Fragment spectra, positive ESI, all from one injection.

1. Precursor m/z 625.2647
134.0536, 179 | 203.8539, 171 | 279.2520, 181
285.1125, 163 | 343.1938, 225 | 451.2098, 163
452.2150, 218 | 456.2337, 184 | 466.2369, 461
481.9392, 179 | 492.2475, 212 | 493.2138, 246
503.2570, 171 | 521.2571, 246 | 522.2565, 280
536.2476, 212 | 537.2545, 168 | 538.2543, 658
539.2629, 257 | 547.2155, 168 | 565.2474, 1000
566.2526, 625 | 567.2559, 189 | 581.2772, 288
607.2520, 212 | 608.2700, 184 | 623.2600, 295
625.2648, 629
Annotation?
Ion formula probably C35H37N4O7+. (p = 0.61). Observed at 7.8 min.
Assigned peaks: 607.2520 C35H35N4O6+ (H2O lost) | 581.2772 C34H37N4O5+ (CO2 lost) | 565.2474 C33H33N4O5+ (C2H4O2 lost) | 547.2155 C29H31N4O7+ (C6H6 lost) | 539.2629 C32H35N4O4+ (C3H2O3 lost) | 536.2476 C34H34NO5+ (CH3N3O2 lost) | 493.2138 C31H29N2O4+ | 456.2337 C33H30NO+ | 343.1938 C22H23N4+

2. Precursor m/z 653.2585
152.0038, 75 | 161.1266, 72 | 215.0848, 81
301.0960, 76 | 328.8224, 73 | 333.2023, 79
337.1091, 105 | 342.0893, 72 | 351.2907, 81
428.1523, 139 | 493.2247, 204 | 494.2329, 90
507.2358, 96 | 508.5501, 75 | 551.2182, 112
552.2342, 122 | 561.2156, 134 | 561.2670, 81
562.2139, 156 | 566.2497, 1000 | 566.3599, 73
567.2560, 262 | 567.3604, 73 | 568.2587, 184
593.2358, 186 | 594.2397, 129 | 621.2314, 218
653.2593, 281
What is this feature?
Mass differences fit CH4O to 621.2314, C2H4O2 to 593.2358. No confident formula. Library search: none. Observed at 7.6 min.

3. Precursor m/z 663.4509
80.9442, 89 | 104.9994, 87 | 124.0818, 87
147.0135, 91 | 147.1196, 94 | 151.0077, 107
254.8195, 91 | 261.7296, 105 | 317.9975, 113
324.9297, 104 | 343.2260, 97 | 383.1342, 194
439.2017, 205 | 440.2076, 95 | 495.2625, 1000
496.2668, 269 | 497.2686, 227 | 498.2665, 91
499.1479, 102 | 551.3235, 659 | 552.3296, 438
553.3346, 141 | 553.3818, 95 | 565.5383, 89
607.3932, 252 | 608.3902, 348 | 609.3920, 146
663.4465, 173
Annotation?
The ion is C42H64O4P+. A better scan would help confirm this. Some main peaks are unassigned, so the spectrum may be mixed. Observed at 11.1 min.

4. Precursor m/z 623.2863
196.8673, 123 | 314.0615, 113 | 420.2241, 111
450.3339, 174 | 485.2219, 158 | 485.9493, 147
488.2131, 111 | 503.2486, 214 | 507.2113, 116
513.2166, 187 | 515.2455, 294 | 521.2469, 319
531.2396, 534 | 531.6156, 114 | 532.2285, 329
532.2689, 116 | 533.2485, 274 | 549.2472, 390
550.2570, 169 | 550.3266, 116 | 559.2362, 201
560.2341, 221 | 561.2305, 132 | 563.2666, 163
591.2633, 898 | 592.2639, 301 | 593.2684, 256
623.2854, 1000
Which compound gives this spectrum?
Ion formula probably C36H39N4O6+. Class: Tetrapyrroles and derivatives. (p = 0.61). Observed at 8.1 min.
Assigned peaks: 623.2854 precursor | 591.2633 C35H35N4O5+ (CH4O lost) | 563.2666 C34H35N4O4+ (C2H4O2 lost) | 559.2362 C34H31N4O4+ (C2H8O2 lost) | 550.2570 C35H36NO5+ (CH3N3O lost) | 549.2472 C33H33N4O4+ (C3H6O2 lost) | 531.2396 C33H31N4O3+ (C3H8O3 lost) | 521.2469 C33H33N2O4+ | 488.2131 C35H26N3+
Possible structures for C36H38N4O6 [M+H]+ (probability): 0.10 C=Cc1c2[nH]c(c1C)C=C1NC(=C3c4[nH]c(c(C)c4C(=O)C3C(=O)OC)C=c3[nH]c(c(C=O)c3CC)=C2)C(CCC(=O)OC)C1C | 0.09 COC(=O)CCC1=C(C)C2=NC1=CC1=NC(=CC3=NC(=Cc4[nH]c(c(=C(C)O)c4C)=C2)C(C(C)=O)=C3C)C(C)=C1CCC(=O)OC | 0.08 COC(=O)CCC1=C(C)c2cc3[nH]c(cc4nc(cc5[nH]c(cc1n2)c(CCC(=O)OC)c5C)C(C1CO1)=C4C)c(C1CO1)c3C | 0.07 COC(=O)CCC1=C(C)c2cc3[nH]c(cc4[nH]c(cc5nc(cc1n2)C(CCC(=O)OC)=C5C)c(C1CO1)c4C)c(C1CO1)c3C | 0.04 COC(=O)CCc1c(C)c2cc3nc(cc4nc(cc5[nH]c(cc1[nH]2)c(CCC(=O)OC)c5C)C(C1CO1)=C4C)C(C1CO1)=C3C | 0.62 other

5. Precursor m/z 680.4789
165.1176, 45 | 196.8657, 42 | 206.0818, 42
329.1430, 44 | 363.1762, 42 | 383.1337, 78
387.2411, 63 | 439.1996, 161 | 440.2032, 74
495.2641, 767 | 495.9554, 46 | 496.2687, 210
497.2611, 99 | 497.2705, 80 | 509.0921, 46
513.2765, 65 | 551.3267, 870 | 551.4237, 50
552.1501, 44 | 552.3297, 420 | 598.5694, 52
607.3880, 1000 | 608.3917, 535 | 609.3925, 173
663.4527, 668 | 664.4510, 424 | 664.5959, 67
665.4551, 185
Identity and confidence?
Ion formula probably C42H67NO4P+. Class: Organic phosphoric acids and derivatives. (p = 0.86). Observed at 11.1 min.
Assigned peaks: 664.4510 C41H63NO4P+ (CH4 lost) | 663.4527 C42H64O4P+ (NH3 lost) | 607.3880 C38H56O4P+ (C4H11N lost) | 551.3267 C34H48O4P+ | 495.2641 C30H40O4P+ | 439.1996 C26H32O4P+ | 363.1762 C27H23O+

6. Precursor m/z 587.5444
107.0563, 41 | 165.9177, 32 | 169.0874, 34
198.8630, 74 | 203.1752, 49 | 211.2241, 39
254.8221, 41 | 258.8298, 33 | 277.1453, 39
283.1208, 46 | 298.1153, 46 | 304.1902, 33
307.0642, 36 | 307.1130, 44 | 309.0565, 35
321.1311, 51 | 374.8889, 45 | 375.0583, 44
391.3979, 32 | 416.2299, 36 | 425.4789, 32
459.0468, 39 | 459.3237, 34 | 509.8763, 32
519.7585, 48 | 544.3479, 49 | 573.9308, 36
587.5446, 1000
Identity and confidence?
The ion is C36H72N2NaO2+. This ion alone may not settle the call. Observed at 10.6 min.

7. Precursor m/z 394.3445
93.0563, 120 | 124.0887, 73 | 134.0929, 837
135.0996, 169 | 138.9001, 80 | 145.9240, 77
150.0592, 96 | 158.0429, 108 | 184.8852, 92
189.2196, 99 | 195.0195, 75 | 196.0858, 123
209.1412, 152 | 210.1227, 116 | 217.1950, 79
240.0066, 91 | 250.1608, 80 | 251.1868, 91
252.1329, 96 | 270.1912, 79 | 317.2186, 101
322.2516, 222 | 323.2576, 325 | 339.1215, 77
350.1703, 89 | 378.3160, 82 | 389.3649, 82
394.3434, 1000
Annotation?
Ion formula probably C28H44N+. A better scan would help confirm this. Observed at 9.8 min.

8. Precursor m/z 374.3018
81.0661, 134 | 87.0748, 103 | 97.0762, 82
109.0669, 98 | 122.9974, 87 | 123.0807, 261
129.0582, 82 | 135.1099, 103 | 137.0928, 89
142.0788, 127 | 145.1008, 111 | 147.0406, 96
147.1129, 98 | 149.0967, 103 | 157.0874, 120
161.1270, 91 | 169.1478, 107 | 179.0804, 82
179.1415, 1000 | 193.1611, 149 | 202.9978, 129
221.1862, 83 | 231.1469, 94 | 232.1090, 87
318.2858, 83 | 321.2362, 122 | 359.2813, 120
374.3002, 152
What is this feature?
No confident formula. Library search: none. Observed at 7.5 min.

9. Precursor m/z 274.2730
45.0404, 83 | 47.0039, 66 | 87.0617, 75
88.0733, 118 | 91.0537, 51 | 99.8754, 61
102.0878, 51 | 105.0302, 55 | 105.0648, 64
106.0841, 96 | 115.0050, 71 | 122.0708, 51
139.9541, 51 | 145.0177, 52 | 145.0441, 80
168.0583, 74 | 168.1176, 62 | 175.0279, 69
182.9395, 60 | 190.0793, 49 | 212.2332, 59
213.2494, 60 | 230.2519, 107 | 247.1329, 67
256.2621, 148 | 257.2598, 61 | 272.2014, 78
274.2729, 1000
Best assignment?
Ion formula probably C16H36NO2+. Observed at 5.0 min.

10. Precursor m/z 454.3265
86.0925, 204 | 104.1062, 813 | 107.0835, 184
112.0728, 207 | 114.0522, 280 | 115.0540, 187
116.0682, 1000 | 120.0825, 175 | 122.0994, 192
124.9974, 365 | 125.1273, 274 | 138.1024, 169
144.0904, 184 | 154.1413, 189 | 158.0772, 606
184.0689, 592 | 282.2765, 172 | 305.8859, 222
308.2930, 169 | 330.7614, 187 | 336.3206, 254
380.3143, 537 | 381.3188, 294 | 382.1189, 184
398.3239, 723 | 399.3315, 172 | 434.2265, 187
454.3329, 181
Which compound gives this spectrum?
No confident formula. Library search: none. Observed at 6.0 min.

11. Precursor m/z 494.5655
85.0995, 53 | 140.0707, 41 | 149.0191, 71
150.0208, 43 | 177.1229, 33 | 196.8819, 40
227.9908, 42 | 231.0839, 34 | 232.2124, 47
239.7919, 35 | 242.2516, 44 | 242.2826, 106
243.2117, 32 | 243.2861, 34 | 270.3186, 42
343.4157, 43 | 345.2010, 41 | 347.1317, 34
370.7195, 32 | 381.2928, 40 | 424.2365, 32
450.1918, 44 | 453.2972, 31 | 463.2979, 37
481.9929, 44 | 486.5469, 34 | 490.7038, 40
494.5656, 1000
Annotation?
Ion formula probably C34H72N+. Observed at 10.0 min.

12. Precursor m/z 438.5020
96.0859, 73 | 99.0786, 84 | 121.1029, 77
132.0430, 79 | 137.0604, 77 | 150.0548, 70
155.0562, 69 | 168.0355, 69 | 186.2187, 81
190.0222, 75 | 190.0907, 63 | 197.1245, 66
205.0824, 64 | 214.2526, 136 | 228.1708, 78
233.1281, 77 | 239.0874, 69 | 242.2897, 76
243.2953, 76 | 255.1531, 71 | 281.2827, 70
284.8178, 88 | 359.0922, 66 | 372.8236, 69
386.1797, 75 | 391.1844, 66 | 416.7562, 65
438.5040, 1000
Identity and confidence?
Ion formula probably C30H64N+. Observed at 8.8 min.

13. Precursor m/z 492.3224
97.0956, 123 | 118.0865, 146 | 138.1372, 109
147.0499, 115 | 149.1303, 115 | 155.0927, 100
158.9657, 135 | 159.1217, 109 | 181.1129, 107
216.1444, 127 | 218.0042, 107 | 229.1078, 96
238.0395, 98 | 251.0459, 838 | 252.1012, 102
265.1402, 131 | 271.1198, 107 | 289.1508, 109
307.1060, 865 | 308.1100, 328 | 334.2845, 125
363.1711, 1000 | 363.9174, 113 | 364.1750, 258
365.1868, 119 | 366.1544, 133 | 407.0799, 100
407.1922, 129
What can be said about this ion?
Ion formula probably C30H42N3O3+. (p = 0.59). Observed at 8.2 min.
Assigned peaks: 365.1868 C22H25N2O3+ | 363.1711 C22H23N2O3+ | 334.2845 C20H36N3O+ | 307.1060 C18H15N2O3+ | 252.1012 C16H14NO2+ | 118.0865 C5H12NO2+

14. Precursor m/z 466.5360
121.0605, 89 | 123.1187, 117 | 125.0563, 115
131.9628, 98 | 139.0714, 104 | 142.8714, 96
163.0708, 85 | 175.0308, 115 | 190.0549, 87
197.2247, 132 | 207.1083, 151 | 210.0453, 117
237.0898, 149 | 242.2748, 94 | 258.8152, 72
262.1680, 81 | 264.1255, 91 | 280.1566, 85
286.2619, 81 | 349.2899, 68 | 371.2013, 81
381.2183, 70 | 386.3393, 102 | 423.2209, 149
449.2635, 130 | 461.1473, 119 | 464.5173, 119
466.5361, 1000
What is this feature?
Ion formula probably C32H68N+. A better scan would help confirm this. Observed at 9.3 min.

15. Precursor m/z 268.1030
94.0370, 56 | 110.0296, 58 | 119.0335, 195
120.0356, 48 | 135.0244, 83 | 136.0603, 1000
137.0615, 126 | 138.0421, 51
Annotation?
Likely Adenosine, Nc1ncnc2c1ncn2C1OC(CO)C(O)C1O (C10H13N5O4, [M+H]+). (p = 0.76). Observed at 0.4 min.
Assigned peaks: 136.0603 C4H10NO4+ | 119.0335 C4H7O4+
Possible structures for C10H13N5O4 [M+H]+ (probability): 0.76 Adenosine, Nc1ncnc2c1ncn2C1OC(CO)C(O)C1O | 0.24 other

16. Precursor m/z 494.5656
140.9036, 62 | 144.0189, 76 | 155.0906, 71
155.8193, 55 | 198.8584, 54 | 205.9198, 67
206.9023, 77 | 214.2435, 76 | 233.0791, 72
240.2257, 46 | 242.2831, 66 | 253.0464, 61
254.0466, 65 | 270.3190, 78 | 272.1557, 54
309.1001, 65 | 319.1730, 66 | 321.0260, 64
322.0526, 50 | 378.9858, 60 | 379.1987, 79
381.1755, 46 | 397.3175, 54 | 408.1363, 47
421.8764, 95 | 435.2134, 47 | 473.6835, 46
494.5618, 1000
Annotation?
Ion formula probably C34H72N+. Observed at 10.5 min.

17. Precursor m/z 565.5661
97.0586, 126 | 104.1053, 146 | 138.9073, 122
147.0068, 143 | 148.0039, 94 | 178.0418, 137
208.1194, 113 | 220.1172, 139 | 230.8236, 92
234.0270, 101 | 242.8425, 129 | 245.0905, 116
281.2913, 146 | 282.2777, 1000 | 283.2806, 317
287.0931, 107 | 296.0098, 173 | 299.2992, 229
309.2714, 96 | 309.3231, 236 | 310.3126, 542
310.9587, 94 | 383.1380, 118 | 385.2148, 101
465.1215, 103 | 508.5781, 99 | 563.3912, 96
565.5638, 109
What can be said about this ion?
Ion formula probably C36H73N2O2+. Some main peaks are unassigned, so the spectrum may be mixed. Observed at 10.5 min.

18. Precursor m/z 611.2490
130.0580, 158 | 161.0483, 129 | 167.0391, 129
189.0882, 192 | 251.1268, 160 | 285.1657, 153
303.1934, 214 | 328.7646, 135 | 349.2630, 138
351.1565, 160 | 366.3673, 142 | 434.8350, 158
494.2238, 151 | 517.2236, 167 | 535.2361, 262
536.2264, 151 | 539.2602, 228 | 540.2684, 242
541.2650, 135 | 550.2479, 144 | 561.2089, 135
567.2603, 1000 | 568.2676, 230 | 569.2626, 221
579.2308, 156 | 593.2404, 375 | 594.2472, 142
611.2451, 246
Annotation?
Ion formula probably C34H35N4O7+. Observed at 7.0 min.

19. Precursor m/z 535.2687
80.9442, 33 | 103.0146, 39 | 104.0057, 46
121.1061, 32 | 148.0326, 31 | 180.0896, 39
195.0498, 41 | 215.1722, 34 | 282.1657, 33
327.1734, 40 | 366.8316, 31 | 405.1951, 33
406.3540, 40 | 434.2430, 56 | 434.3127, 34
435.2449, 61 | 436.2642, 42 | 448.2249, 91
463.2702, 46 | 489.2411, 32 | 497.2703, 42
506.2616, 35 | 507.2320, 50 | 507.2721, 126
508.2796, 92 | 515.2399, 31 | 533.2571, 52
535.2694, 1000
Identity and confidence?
Mass differences fit CO to 507.2721. No confident formula. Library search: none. Observed at 8.3 min.

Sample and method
Organism or sample type: Porites
Acquired on: maXis
Study design: Coral (Porites) samples were collected to allow 3D visualization of the coral metabolome.
Material: coral tissue
Data set: 3D Coral Metabolomics
MassIVE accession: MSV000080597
